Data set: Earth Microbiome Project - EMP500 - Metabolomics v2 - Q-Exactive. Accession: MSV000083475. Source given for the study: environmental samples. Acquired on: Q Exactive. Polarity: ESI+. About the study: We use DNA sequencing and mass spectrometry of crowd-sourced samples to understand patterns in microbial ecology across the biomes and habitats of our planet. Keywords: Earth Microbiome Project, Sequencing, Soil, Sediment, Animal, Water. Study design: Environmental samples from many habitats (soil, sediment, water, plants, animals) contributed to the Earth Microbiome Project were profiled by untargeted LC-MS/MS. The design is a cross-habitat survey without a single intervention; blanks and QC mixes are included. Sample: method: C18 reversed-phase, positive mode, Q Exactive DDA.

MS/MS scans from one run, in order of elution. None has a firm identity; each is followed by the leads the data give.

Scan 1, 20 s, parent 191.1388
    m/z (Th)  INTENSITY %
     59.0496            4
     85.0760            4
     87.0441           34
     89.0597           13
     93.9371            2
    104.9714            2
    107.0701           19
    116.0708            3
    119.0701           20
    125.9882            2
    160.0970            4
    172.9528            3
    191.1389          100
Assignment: Best ion formula, uncertain: C8H19N2O3+.
Peak assignments: 191.1389: C8H19N2O3+ precursor; 160.0970: C7H14NO3+ loss of CH5N; 119.0701: C5H11O3+ loss of C3H8N2; 116.0708: C5H10NO2+ loss of C3H9NO; 107.0701: C4H11O3+ loss of C4H8N2; 89.0597: C4H9O2+; 87.0441: C4H7O2+; 85.0760: C4H9N2+; 59.0496: C3H7O+

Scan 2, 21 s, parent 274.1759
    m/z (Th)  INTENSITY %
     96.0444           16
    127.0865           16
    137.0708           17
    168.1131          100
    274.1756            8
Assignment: Best ion formula, uncertain: C12H24N3O4+. This scan alone may not settle the call.
Peak assignments: 274.1756: C12H24N3O4+ precursor; 168.1131: C8H14N3O+; 137.0708: C7H9N2O+; 127.0865: C6H11N2O+; 96.0444: C5H6NO+

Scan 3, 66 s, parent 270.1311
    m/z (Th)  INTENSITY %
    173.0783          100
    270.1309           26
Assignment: Best ion formula, uncertain: C11H21NNaO5+. This scan alone may not settle the call.
Peak assignments: 270.1309: C11H21NNaO5+ precursor; 173.0783: C6H14NaO4+ loss of C5H7NO
